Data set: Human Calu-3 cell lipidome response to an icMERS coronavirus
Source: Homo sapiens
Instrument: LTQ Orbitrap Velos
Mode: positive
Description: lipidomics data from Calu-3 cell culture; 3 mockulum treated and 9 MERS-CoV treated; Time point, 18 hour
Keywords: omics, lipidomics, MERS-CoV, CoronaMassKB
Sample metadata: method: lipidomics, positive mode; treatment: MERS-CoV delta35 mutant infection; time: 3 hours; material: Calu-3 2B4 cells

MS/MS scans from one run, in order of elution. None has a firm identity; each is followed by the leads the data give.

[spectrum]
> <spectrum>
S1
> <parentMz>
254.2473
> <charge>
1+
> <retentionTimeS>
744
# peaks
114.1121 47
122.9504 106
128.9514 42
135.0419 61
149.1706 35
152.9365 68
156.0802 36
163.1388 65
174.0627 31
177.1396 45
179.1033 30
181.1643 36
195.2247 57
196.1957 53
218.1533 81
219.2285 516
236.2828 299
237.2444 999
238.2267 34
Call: Best ion formula, uncertain: C16H32NO+.

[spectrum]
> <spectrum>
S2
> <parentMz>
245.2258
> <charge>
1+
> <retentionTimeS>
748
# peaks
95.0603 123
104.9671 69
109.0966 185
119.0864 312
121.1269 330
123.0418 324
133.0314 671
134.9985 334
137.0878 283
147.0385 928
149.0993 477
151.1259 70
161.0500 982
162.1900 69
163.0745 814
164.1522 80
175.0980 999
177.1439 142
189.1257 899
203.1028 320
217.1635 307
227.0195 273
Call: Composition C18H29+; not identified further. This scan alone may not settle the call. Some main peaks are unassigned, so the spectrum may be mixed.

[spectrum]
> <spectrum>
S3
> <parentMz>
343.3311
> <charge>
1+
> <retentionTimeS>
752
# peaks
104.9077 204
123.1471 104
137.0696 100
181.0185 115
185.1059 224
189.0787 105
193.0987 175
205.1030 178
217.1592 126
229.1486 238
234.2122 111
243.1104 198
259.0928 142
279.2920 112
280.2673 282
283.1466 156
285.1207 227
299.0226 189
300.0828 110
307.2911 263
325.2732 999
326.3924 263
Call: Best ion formula, uncertain: C20H43N2O2+. This scan alone may not settle the call.

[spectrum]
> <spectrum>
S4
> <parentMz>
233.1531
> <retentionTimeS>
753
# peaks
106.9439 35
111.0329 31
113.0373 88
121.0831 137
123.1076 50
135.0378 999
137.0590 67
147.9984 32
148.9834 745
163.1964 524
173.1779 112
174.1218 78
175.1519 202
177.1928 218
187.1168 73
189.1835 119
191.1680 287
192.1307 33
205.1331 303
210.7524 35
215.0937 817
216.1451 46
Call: Composition C15H21O2+; not identified further. This scan alone may not settle the call. Some main peaks are unassigned, so the spectrum may be mixed.

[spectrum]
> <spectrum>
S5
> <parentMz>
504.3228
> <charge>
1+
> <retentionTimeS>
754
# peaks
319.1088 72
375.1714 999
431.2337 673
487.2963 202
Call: Neutral losses: NH3 to 487.2963. Best ion formula, uncertain: C29H47NO4P+.
Chance of each structure for C29H43O4P [M+NH4]+: CC(C)(C)c1cc2c(c(C(C)(C)C)c1)OP(=O)(O)Oc1c(cc(C(C)(C)C)cc1C(C)(C)C)C2 (0.47); something else (0.53)

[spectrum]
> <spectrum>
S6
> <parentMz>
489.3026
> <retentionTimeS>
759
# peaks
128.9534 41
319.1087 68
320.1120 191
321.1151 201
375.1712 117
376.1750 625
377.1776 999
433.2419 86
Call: Best ion formula, uncertain: C29H44O4P+. What was isolated is the M+2 isotope of that ion.

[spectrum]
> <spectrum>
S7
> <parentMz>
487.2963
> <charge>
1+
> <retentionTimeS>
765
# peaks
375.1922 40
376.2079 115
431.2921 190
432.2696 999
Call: Composition C29H44O4P+; not identified further. This scan alone may not settle the call.

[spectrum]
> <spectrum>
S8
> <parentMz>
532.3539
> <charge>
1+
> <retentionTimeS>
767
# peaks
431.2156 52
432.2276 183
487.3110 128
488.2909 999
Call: Tentative formulas, best first: C31H51NO4P+ (score 0.16, explains 64%). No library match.

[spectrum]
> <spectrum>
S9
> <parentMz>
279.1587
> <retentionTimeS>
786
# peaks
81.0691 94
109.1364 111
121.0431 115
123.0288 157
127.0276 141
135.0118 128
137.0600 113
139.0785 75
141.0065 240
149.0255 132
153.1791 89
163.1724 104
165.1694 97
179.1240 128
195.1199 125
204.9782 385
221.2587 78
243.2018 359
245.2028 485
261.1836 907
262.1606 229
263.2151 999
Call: Best ion formula, uncertain: C16H23O4+. Some main peaks are unassigned, so the spectrum may be mixed.

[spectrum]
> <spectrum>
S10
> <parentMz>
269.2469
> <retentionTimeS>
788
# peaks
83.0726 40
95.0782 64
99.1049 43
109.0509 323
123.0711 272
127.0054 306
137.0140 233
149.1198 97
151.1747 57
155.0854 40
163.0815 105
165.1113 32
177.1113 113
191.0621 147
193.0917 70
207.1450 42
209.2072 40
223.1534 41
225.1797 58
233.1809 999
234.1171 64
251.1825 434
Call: Composition C17H33O2+; not identified further. This scan alone may not settle the call. Some main peaks are unassigned, so the spectrum may be mixed.

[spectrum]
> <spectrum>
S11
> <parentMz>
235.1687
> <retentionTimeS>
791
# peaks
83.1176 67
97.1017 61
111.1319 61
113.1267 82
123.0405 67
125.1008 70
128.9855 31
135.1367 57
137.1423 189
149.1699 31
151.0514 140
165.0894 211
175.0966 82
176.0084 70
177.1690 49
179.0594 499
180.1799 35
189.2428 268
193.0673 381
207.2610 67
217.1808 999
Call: Composition C15H23O2+; not identified further. This scan alone may not settle the call. Some main peaks are unassigned, so the spectrum may be mixed.

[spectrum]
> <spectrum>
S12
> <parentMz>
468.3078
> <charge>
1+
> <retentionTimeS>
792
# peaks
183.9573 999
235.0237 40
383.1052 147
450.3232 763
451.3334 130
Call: Best ion formula, uncertain: C22H47NO7P+. Some main peaks are unassigned, so the spectrum may be mixed.

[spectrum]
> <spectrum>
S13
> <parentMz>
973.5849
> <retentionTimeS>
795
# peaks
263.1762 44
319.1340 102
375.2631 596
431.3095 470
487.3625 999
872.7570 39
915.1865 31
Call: Best ion formula, uncertain: C58H87O8P2+. This ion alone may not settle the call.

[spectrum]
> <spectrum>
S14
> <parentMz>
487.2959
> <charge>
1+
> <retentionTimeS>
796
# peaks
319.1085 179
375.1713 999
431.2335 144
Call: Neutral losses: C4H8 to 431.2335. Main product ions: 431.2335 C25H36O4P+, 375.1713 C21H28O4P+, 319.1085 C17H20O4P+. [M+H]+ of C29H43O4P; best candidate, uncertain: CC(C)(C)c1cc2c(c(C(C)(C)C)c1)OP(=O)(O)Oc1c(cc(C(C)(C)C)cc1C(C)(C)C)C2. Class: Organic phosphoric acids and derivatives.
Chance of each structure for C29H43O4P [M+H]+: CC(C)(C)c1cc2c(c(C(C)(C)C)c1)OP(=O)(O)Oc1c(cc(C(C)(C)C)cc1C(C)(C)C)C2 (0.53); CC(C)(C)c1ccc2c(C(C)(C)C)c1Cc1c(C(C)(C)C)ccc(c1C(C)(C)C)OP(=O)(O)O2 (0.04); COP1(=O)Oc2c(cc(C(C)(C)C)cc2C(C)(C)C)-c2cc(C(C)(C)C)cc(C(C)(C)C)c2O1 (0.04); CC(C)(C)c1cc2c(c(C(C)(C)C)c1)Cc1c(cc(C(C)(C)C)cc1C(C)(C)C)OP(=O)(O)O2 (0.04); something else (0.35)

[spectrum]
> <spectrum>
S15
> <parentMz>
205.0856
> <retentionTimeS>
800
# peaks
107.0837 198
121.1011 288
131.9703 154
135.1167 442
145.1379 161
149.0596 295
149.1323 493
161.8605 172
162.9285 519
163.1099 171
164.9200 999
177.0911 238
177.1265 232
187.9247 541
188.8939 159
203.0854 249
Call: Neutral losses: CO to 177.0911. Composition C12H13O3+; not identified further. This scan alone may not settle the call.

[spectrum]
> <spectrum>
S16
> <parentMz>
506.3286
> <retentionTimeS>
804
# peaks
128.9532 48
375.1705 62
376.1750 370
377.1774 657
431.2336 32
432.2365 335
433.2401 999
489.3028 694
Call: Neutral losses: NH3 to 489.3028. Tentative formulas, best first: C29H48NO4S+ (score 0.51, explains 51%); C23H49NNaO9+ (score 0.15, explains 54%); C32H45ClN3+ (score 0.14, explains 51%). Under C29H48NO4S+: peaks explained: 489.3028 C29H45O4S+, 433.2401 C25H37O4S+, 377.1774 C21H29O4S+. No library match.

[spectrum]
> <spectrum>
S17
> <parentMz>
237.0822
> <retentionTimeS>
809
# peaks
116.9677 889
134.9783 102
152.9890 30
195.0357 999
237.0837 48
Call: Likely calcium adduct ion: CaC8H21O3S+.

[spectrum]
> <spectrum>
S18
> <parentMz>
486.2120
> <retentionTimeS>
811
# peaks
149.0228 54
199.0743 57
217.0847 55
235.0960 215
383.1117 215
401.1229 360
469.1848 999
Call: Neutral losses: NH3 to 469.1848. C26H32NO8+; most likely C26H28O8 as [M+NH4]+. No structure assigned.
Chance of each structure for C26H28O8 [M+NH4]+: CC1(C)COC(=O)c2cccc(c2)C(=O)OCC(C)(C)COC(=O)c2cccc(c2)C(=O)OC1 (0.17); CC1(C)COC(=O)c2ccc(cc2)C(=O)OCC(C)(C)COC(=O)c2ccc(cc2)C(=O)OC1 (0.16); O=C1OCCCCCOC(=O)c2ccc(cc2)C(=O)OCCCCCOC(=O)c2ccc1cc2 (0.15); CC1(C)COC(=O)c2ccccc2C(=O)OCC(C)(C)COC(=O)c2ccccc2C(=O)OC1 (0.04); something else (0.48)

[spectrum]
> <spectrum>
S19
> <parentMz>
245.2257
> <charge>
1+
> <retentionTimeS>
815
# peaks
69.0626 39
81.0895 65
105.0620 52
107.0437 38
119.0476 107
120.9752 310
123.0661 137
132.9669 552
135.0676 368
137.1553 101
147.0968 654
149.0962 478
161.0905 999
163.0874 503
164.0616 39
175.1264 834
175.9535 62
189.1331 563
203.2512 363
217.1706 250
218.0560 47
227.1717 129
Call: Composition C18H29+; not identified further. This scan alone may not settle the call. Some main peaks are unassigned, so the spectrum may be mixed.

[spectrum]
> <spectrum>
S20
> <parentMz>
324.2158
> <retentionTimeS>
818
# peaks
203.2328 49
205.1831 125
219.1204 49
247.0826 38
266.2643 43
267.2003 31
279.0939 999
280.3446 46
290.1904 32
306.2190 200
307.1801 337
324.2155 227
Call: Best ion formula, uncertain: C18H30NO4+. This scan alone may not settle the call. Some main peaks are unassigned, so the spectrum may be mixed.

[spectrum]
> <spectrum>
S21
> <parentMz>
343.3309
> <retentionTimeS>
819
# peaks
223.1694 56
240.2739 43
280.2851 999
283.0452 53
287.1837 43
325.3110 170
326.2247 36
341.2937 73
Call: Best ion formula, uncertain: C20H43N2O2+. This scan alone may not settle the call.

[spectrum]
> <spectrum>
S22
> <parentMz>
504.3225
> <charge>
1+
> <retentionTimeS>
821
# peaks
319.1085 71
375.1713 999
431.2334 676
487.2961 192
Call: Neutral losses: NH3 to 487.2961. Best ion formula, uncertain: C29H47NO4P+.
Chance of each structure for C29H43O4P [M+NH4]+: CC(C)(C)c1cc2c(c(C(C)(C)C)c1)OP(=O)(O)Oc1c(cc(C(C)(C)C)cc1C(C)(C)C)C2 (0.47); something else (0.53)
